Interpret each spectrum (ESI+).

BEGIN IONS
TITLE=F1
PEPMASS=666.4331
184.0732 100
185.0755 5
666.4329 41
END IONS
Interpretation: Tentatively the lipid PC 25:1;O2 (C33H64NO10P, [M+H]+). Confidence 0.76. RT = 6.6 min.
Peaks:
- m/z 184.0732 C5H15NO4P+
- m/z 666.4329 precursor

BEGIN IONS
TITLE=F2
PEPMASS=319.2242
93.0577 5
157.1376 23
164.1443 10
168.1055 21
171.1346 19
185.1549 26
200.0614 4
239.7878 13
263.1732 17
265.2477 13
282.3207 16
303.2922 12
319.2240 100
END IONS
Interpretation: The ion is C18H32NaO3+. Another ion of the same compound would help confirm this. RT = 6.6 min

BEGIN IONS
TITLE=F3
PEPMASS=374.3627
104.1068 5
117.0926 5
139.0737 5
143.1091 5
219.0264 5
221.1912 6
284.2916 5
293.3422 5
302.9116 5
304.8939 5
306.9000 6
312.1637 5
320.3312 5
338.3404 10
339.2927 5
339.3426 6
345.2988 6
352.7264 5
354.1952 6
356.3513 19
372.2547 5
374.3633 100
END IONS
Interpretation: Best ion formula, uncertain: C22H48NO3+. RT = 6.7 min

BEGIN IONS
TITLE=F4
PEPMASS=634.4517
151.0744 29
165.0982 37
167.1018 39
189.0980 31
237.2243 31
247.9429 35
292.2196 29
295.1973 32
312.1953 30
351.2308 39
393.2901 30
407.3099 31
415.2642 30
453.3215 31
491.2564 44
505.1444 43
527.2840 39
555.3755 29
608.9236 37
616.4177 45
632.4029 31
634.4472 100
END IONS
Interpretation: Best ion formula, uncertain: C33H64NO10+. This scan alone may not settle the call. Some main peaks are unassigned, so the spectrum may be mixed. RT = 6.7 min

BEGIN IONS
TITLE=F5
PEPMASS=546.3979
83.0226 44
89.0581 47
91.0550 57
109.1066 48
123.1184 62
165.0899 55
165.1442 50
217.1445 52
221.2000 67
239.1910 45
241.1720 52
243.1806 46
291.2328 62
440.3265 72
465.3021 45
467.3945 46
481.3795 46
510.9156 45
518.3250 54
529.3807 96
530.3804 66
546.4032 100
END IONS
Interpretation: Best ion formula, uncertain: C29H56NO8+. This scan alone may not settle the call. Some main peaks are unassigned, so the spectrum may be mixed. RT = 6.7 min

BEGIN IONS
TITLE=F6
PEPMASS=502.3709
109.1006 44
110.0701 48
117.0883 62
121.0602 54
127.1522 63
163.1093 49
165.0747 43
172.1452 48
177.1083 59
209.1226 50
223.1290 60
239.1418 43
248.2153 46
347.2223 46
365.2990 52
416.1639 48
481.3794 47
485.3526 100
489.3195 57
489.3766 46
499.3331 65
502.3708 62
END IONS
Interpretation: Best ion formula, uncertain: C27H52NO7+. This scan alone may not settle the call. Some main peaks are unassigned, so the spectrum may be mixed. RT = 6.7 min

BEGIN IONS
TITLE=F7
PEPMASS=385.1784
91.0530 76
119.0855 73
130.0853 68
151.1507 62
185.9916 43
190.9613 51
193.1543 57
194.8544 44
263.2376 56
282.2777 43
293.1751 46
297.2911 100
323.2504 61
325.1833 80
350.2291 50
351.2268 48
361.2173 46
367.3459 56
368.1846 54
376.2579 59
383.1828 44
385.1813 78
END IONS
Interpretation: Best ion formula, uncertain: C26H25O3+. Possibly formed in the source. Some main peaks are unassigned, so the spectrum may be mixed. RT = 6.7 min

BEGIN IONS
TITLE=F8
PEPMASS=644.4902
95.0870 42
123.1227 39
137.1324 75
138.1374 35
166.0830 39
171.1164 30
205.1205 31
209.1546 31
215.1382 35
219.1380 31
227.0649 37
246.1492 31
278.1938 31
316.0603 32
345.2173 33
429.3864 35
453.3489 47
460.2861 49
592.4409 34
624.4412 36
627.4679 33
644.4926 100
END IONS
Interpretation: Best ion formula, uncertain: C32H70NO11+. This scan alone may not settle the call. RT = 6.7 min

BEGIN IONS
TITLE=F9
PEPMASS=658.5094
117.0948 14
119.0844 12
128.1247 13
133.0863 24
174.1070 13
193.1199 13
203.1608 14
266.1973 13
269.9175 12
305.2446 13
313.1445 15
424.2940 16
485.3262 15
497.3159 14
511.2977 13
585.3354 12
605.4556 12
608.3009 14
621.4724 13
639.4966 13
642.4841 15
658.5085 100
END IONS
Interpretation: Best ion formula, uncertain: C33H72NO11+. This scan alone may not settle the call. RT = 6.8 min

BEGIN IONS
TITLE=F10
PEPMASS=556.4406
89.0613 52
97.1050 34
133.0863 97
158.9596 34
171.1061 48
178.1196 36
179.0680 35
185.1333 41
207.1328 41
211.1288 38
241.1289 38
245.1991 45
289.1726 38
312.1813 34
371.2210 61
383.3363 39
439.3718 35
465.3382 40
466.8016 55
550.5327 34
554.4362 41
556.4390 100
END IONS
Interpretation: Best ion formula, uncertain: C28H62NO9+. This scan alone may not settle the call. Some main peaks are unassigned, so the spectrum may be mixed. RT = 6.8 min

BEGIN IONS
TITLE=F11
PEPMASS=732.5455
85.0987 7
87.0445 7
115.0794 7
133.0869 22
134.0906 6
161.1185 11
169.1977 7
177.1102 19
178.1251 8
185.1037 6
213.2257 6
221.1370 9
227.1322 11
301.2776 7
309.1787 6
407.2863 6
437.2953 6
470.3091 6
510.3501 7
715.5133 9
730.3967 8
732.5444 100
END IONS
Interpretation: Best ion formula, uncertain: C36H78NO13+. RT = 6.8 min

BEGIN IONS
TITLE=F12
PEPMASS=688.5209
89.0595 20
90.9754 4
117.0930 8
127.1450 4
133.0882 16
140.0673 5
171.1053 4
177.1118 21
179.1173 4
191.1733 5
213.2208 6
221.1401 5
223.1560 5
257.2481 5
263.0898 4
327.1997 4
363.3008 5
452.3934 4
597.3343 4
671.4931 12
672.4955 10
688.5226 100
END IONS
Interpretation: Best ion formula, uncertain: C34H74NO12+. Class: Organooxygen compounds. Confidence 0.74. RT = 6.8 min.
Peaks:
- m/z 89.0595 C4H9O2+
- m/z 171.1053 C12H13N+•
- m/z 177.1118 C8H17O4+
- m/z 213.2208 C14H29O+
- m/z 221.1401 C13H19NO2+•
- m/z 223.1560 C13H21NO2+•
- m/z 257.2481 C16H33O2+
- m/z 263.0898 C14H15O5+
- m/z 327.1997 C14H31O8+
- m/z 671.4931 C34H71O12+ loss of NH3
- m/z 688.5226 precursor

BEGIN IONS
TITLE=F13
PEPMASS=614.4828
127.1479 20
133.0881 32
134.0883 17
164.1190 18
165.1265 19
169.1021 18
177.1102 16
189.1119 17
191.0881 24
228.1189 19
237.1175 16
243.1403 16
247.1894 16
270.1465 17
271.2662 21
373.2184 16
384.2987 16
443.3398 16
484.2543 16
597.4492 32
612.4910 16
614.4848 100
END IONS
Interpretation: Best ion formula, uncertain: C31H68NO10+. This scan alone may not settle the call. RT = 6.8 min

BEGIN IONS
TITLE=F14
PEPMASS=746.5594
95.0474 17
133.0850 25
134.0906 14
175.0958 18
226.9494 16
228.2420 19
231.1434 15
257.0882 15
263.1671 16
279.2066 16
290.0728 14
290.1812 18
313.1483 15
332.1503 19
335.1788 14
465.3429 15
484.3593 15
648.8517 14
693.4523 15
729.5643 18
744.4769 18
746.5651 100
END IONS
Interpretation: Best ion formula, uncertain: C37H80NO13+. This scan alone may not settle the call. RT = 6.8 min

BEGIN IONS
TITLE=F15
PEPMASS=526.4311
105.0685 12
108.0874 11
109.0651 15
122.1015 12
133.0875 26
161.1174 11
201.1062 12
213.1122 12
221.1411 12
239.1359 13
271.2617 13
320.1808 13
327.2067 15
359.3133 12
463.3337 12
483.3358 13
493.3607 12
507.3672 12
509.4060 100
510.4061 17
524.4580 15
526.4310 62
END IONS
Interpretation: Best ion formula, uncertain: C27H60NO8+. This scan alone may not settle the call. RT = 6.8 min

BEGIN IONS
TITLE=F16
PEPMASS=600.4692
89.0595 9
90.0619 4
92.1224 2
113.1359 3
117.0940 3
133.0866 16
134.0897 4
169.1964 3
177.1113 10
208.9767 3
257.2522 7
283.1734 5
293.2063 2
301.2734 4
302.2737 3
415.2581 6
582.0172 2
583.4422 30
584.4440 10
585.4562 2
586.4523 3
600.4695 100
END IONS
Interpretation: Tentatively Polidocanol, CCCCCCCCCCCCOCCOCCOCCOCCOCCOCCOCCOCCOCCO or a related isomer (C30H62O10, [M+NH4]+). This scan alone may not settle the call. Confidence 0.58. RT = 6.8 min.
Peaks:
- m/z 89.0595 C4H9O2+
- m/z 133.0866 C6H13O3+
- m/z 177.1113 C8H17O4+
- m/z 283.1734 C12H27O7+
- m/z 301.2734 C18H37O3+
- m/z 583.4422 C30H63O10+ loss of NH3
- m/z 600.4695 precursor
Ranked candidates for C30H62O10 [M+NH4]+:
- Polidocanol, CCCCCCCCCCCCOCCOCCOCCOCCOCCOCCOCCOCCOCCO (0.58)
- CCCCCCCCCCCCC(O)COCCOCCOCCOCCOCCOCCOCCOCCO (0.03)
- CCCCCCCCCCOCC(C)OCC(C)OCCOCCOCCOCCOCCOCCOCCO (0.03)
- none of these (0.36)

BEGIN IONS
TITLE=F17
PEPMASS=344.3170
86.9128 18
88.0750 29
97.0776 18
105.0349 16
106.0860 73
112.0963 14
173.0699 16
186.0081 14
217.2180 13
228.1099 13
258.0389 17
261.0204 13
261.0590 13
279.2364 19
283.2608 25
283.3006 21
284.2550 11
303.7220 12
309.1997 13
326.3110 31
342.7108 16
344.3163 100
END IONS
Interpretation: The ion is C20H42NO3+. RT = 6.9 min

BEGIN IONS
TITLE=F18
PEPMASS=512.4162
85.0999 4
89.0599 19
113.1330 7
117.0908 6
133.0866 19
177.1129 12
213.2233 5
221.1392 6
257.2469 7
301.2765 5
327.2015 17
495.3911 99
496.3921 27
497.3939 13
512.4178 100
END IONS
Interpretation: Tentatively Dodecylheptaglycol, CCCCCCCCCCCCOCCOCCOCCOCCOCCOCCOCCO or a related isomer (C26H54O8, [M+NH4]+). Class: Organooxygen compounds. Confidence 0.68. RT = 6.9 min.
Peaks:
- m/z 85.0999 C6H13+
- m/z 89.0599 C4H9O2+
- m/z 113.1330 C8H17+
- m/z 117.0908 C6H13O2+
- m/z 133.0866 C6H13O3+
- m/z 177.1129 C8H17O4+
- m/z 221.1392 C10H21O5+
- m/z 257.2469 C16H33O2+
- m/z 327.2015 C14H31O8+
- m/z 495.3911 C26H55O8+ loss of NH3
- m/z 512.4178 precursor
Ranked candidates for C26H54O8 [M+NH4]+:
- Dodecylheptaglycol, CCCCCCCCCCCCOCCOCCOCCOCCOCCOCCOCCO (0.68)
- none of these (0.32)

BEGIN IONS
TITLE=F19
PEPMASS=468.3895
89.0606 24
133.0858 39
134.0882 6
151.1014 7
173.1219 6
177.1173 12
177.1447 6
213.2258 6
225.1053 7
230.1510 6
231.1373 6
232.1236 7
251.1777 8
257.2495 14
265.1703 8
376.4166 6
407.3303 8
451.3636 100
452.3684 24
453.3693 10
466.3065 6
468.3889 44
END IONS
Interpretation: Tentatively Hexaethylene glycol monododecyl ether, CCCCCCCCCCCCOCCOCCOCCOCCOCCOCCO or a related isomer (C24H50O7, [M+NH4]+). This scan alone may not settle the call. Confidence 0.64. RT = 6.9 min.
Peaks:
- m/z 451.3636 C24H51O7+ loss of NH3
- m/z 468.3889 precursor
Ranked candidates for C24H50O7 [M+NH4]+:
- Hexaethylene glycol monododecyl ether, CCCCCCCCCCCCOCCOCCOCCOCCOCCOCCO (0.64)
- none of these (0.36)

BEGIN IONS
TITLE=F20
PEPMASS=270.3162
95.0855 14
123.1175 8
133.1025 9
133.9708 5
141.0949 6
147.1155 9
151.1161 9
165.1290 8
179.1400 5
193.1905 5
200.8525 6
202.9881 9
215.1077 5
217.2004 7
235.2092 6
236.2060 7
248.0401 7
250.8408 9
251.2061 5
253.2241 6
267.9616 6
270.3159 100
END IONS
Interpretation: Best ion formula, uncertain: C18H40N+. RT = 6.9 min

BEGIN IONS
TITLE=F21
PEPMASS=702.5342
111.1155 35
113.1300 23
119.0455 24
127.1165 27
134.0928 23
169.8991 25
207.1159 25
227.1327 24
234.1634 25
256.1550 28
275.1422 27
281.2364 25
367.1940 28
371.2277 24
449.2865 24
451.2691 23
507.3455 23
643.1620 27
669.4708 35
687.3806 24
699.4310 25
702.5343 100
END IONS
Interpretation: Best ion formula, uncertain: C35H76NO12+. This scan alone may not settle the call. RT = 6.9 min

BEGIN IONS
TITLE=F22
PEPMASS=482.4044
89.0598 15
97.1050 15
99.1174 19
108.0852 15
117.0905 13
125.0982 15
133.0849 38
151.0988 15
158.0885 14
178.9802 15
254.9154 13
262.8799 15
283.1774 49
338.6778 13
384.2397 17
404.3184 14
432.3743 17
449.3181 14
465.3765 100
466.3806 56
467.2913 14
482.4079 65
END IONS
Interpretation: The ion is C25H56NO7+. This scan alone may not settle the call. RT = 6.9 min

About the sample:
Study organism: Homo sapiens
MS platform: maXis
Preparation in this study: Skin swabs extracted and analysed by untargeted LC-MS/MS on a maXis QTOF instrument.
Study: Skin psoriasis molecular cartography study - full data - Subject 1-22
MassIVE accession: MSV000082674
